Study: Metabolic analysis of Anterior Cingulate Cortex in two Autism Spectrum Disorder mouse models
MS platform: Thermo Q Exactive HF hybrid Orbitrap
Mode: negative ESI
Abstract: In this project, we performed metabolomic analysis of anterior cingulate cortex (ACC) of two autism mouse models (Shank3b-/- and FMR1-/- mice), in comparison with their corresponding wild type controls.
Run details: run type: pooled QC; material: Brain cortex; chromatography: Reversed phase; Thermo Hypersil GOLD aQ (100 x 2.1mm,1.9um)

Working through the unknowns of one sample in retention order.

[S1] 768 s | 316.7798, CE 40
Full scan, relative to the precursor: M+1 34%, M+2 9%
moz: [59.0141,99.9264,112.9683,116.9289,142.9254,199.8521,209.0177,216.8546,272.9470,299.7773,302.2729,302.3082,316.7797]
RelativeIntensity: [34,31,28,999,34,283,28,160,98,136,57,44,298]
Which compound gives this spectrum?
Reads as inorganic or metal-containing ion.

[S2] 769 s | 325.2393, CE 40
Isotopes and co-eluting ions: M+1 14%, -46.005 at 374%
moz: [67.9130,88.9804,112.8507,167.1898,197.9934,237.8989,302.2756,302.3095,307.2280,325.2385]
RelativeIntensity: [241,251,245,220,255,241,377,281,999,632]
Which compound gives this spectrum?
Best ion formula, uncertain: C19H33O4-. Some main peaks are unassigned, so the spectrum may be mixed.

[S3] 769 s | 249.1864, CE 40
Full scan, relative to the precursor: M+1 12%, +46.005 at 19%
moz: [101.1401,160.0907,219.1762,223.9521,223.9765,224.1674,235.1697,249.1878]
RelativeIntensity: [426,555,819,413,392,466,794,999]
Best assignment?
Best ion formula, uncertain: C16H25O2-. A better scan would help confirm this.

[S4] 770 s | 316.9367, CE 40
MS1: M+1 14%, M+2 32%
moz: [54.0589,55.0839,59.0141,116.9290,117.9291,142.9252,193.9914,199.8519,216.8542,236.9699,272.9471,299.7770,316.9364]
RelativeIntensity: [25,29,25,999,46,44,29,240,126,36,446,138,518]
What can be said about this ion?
Reads as inorganic or metal-containing ion.

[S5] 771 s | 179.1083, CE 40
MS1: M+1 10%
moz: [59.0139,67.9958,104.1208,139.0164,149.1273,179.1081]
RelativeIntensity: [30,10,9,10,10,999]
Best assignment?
Ion formula C11H15O2-; adduct and structure open.

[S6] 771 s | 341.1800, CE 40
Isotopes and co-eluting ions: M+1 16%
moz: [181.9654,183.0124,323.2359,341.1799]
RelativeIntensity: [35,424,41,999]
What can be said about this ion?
Best ion formula, uncertain: C18H29O4S-. A better scan would help confirm this.
Annotated peaks: 183.0124: C8H7O3S-; 341.1799: precursor

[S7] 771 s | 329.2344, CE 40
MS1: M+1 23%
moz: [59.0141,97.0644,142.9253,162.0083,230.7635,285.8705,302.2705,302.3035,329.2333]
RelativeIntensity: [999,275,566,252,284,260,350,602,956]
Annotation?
Best ion formula, uncertain: C18H33O5-. A better scan would help confirm this. Some main peaks are unassigned, so the spectrum may be mixed.

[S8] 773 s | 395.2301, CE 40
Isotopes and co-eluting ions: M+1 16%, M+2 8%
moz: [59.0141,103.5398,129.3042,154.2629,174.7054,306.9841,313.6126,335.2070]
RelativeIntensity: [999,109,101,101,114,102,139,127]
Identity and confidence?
Best ion formula, uncertain: C18H35O9-.
Annotated peaks: 59.0141: C2H3O2-

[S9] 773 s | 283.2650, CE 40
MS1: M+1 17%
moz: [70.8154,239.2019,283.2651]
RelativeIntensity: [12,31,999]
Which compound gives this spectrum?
C18H35O2-; most likely C18H36O2 as [M-H]-. No structure assigned. A better scan would help confirm this.
Possible structures for C18H36O2 [M-H]- (probability): stearic acid, CCCCCCCCCCCCCCCCCC(=O)O, p=12%; 7-methyl-2-(3-methylhexyl)decanoic acid, CCCC(C)CCCCC(CCC(C)CCC)C(=O)O, p=3%; other, p=85%
Annotated peaks: 239.2019: C15H27O2- loss of C3H8; 283.2651: precursor

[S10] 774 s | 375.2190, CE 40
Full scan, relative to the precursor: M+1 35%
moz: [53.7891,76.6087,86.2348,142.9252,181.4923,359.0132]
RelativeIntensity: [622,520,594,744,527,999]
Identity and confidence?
Best ion formula, uncertain: C22H31O5-. A better scan would help confirm this. Some main peaks are unassigned, so the spectrum may be mixed.

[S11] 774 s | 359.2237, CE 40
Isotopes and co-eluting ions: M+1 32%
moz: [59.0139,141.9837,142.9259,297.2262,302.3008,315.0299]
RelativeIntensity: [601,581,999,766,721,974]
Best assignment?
Best ion formula, uncertain: C22H31O4-. Some main peaks are unassigned, so the spectrum may be mixed.

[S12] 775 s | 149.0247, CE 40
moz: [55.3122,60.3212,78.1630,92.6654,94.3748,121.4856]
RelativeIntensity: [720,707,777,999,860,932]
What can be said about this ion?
Best ion formula, uncertain: C8H5O3-. A better scan would help confirm this. Some main peaks are unassigned, so the spectrum may be mixed.

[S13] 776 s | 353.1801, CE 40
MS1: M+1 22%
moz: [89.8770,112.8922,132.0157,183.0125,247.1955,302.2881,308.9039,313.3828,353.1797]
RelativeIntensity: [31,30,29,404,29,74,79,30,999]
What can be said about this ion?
Candidate ion formulas, none certain: C19H29O4S- (score 0.12, explains 31%).

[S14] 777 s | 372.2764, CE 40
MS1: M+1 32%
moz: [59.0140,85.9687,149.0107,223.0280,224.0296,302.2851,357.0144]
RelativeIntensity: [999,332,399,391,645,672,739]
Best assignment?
Best ion formula, uncertain: C20H38NO5-. Some main peaks are unassigned, so the spectrum may be mixed.

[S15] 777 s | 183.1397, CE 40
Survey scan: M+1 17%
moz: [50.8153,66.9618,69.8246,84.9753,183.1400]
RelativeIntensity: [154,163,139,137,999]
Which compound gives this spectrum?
Best ion formula, uncertain: C11H19O2-. A better scan would help confirm this.

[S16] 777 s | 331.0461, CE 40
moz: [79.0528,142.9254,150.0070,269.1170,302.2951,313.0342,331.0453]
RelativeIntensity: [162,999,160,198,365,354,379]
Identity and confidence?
Reads as inorganic or metal-containing ion. A better scan would help confirm this. The spectrum may be mixed.
